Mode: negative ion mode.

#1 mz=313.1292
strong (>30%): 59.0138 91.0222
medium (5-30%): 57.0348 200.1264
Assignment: Ion formula probably C15H21O7-. A better scan would help confirm this. Estimated probability 0.81. The spectrum may be mixed. It comes off at 10.7 min. CE 30.
Fragment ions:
  59.0138 C2H3O2-
  57.0348 C3H5O-

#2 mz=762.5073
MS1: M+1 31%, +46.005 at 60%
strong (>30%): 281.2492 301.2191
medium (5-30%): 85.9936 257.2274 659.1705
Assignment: Composition C43H73NO8P-; not identified further. Class: Glycerophospholipids. Estimated probability 0.99. It comes off at 10.8 min. CE 30.
Fragment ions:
  281.2492 C18H33O2-
  257.2274 C19H29-

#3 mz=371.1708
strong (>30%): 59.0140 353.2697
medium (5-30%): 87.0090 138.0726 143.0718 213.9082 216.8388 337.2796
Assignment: Ion formula probably C18H27O8-. Estimated probability 0.80. The spectrum may be mixed. It comes off at 10.7 min. CE 30.
Fragment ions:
  143.0718 C7H11O3-
  87.0090 C3H3O3-
  59.0140 C2H3O2-

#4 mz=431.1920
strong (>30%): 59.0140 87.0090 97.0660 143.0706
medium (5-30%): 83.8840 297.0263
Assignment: Ion formula probably C20H31O10-. Estimated probability 0.83. The spectrum may be mixed. It comes off at 10.7 min. CE 30.
Fragment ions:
  143.0706 C7H11O3-
  97.0660 C6H9O-
  87.0090 C3H3O3-
  59.0140 C2H3O2-

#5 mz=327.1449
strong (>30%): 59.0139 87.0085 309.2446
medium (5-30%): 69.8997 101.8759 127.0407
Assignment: Ion formula probably C16H23O7-. A better scan would help confirm this. Estimated probability 0.77. The spectrum may be mixed. It comes off at 10.7 min. CE 30.
Fragment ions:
  127.0407 C6H7O3-
  87.0085 C3H3O3-
  59.0139 C2H3O2-

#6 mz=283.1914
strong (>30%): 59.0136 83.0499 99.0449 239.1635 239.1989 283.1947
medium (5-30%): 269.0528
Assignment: Composition C16H27O4-; not identified further. A better scan would help confirm this. Estimated probability 0.98. The spectrum may be mixed. It comes off at 10.8 min. CE 30.
Fragment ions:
  283.1947 precursor
  99.0449 C5H7O2- (loss of C11H20O2)
  83.0499 C5H7O-
  59.0136 C2H3O2-

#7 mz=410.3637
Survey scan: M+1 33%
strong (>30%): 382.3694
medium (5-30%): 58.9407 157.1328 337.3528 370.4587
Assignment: Composition C25H48NO3-; not identified further. Some main peaks are unassigned, so the spectrum may be mixed. It comes off at 10.7 min. CE 30.

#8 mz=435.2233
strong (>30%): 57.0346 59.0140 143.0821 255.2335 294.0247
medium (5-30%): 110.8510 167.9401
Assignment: Ion formula probably C20H35O10-. A better scan would help confirm this. Estimated probability 0.84. The spectrum may be mixed. It comes off at 10.7 min. CE 30.
Fragment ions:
  255.2335 C16H31O2- (loss of C4H4O8)
  59.0140 C2H3O2-
  57.0346 C3H5O-

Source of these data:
Organism: Caenorhabditis elegans
MS platform: Thermo Orbitrap ID-X Tribrid
Preparation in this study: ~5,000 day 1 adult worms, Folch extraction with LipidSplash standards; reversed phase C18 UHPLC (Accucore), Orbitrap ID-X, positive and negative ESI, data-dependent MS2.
Material: whole worms (day 1 adults)
Time: day 1 adult
Medium: NGM plates with OP50, 51 mM NaCl
Genotype: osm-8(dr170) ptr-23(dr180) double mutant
Method: negative mode lipidomics, C18
Study: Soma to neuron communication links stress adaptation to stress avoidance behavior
